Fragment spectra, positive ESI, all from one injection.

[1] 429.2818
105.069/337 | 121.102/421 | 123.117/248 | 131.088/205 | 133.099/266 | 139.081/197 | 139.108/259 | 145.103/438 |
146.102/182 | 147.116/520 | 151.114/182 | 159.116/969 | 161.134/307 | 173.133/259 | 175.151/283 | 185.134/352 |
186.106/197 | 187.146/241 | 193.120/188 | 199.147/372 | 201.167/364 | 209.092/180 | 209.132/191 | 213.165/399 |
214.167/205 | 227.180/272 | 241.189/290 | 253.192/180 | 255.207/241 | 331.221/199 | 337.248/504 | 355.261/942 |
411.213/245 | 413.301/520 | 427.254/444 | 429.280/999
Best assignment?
Fragments with one fitting formula: 173.133 C13H17+, 159.116 C12H15+, 123.117 C9H15+, 121.102 C9H13+. Formula: undetermined. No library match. Elutes at 4.8 min.

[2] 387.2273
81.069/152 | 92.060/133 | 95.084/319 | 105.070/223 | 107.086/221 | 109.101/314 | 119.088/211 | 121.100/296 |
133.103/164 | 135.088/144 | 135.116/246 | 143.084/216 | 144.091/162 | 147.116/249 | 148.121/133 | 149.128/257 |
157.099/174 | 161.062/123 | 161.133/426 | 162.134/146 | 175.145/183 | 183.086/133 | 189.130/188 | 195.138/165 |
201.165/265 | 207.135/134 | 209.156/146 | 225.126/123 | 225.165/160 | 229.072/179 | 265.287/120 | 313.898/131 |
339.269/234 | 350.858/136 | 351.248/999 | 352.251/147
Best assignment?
Mass differences fit HCl to 351.248. Fragments with one fitting formula: 161.133 C12H17+, 135.116 C10H15+, 109.101 C8H13+, 107.086 C8H11+, 105.070 C8H9+. Formula: undetermined. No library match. Elutes at 6.4 min.

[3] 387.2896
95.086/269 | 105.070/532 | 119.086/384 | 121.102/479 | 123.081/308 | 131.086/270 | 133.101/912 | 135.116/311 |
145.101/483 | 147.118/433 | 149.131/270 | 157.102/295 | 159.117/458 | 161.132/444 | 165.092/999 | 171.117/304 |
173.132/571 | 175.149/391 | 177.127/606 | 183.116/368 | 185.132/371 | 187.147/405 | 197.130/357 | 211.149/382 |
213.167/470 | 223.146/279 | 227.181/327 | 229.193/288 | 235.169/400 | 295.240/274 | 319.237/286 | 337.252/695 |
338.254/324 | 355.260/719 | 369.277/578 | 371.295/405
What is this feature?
Ion formula C25H39O3+; adduct and structure open. Class: Steroids and steroid derivatives. A better scan would help confirm this. (p = 0.97). Elutes at 7.1 min.
Fragment ions: 95.086 = C7H11+; 105.070 = C8H9+; 119.086 = C9H11+; 121.102 = C9H13+; 123.081 = C8H11O+; 131.086 = C10H11+; 133.101 = C10H13+; 135.116 = C10H15+; 145.101 = C11H13+; 149.131 = C11H17+; 157.102 = C12H13+; 159.117 = C12H15+; 161.132 = C12H17+; 165.092 = C10H13O2+; 171.117 = C13H15+; 173.132 = C13H17+; 175.149 = C13H19+; 177.127 = C12H17O+; 183.116 = C14H15+; 185.132 = C14H17+; 187.147 = C14H19+; 211.149 = C16H19+; 229.193 = C17H25+; 235.169 = C15H23O2+; 295.240 = C22H31+ (loss of C3H8O3); 337.252 = C24H33O+ (loss of CH6O2); 355.260 = C24H35O2+ (loss of CH4O); 369.277 = C25H37O2+ (loss of H2O)

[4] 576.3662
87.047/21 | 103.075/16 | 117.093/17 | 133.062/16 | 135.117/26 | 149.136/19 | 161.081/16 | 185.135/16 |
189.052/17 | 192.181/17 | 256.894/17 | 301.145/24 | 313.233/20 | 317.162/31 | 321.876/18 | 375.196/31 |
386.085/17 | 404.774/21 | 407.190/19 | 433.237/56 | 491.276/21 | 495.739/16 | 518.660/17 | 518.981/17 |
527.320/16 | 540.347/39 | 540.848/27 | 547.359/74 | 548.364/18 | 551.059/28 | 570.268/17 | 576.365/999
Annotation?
Mass differences fit 2 H2O to 540.347. Fragments with one fitting formula: 135.117 C10H15+. Formula: undetermined. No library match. Elutes at 7.5 min.

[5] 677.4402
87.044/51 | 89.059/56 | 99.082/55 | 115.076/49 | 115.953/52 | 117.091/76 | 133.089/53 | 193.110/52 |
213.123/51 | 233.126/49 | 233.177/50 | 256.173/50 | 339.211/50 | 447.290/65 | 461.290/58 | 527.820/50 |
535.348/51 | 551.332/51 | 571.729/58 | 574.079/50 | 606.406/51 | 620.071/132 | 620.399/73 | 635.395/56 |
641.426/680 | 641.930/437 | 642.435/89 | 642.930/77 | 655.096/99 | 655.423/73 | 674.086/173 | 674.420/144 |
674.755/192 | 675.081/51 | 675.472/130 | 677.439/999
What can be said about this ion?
Fragments with one fitting formula: 115.076 C6H11O2+, 89.059 C4H9O2+, 87.044 C4H7O2+. Formula: undetermined. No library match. Elutes at 8.6 min.

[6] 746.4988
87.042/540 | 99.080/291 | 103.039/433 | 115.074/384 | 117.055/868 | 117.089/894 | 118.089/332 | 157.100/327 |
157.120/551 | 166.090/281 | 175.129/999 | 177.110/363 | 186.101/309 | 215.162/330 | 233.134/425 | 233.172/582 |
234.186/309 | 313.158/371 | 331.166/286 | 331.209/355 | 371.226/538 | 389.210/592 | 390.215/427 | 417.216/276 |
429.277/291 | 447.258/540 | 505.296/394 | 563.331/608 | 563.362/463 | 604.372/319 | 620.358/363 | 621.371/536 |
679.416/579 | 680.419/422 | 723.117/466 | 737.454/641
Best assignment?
Fragments with one fitting formula: 117.055 C5H9O3+, 103.039 C4H7O3+. Formula: undetermined. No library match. Elutes at 9.0 min.

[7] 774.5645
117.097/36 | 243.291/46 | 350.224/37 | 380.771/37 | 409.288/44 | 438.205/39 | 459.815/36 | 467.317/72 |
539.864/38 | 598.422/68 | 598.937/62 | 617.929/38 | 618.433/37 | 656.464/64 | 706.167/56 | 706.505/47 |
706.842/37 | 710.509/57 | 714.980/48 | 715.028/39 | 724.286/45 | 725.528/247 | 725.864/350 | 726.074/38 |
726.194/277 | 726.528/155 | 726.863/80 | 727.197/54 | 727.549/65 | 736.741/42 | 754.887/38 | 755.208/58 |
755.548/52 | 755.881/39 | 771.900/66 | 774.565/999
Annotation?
Ion formula probably C42H81NO9P+. Elutes at 11.5 min.

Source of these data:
Species: Mus musculus
Instrument: maXis
Study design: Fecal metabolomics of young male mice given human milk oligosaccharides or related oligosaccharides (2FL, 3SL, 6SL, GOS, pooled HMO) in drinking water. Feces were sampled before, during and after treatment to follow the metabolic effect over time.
Material: feces
Treatment: 6SL in drinking water
Treatment stage: Pre-treatment
Method: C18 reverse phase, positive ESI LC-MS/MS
Time: d0 pre treatment
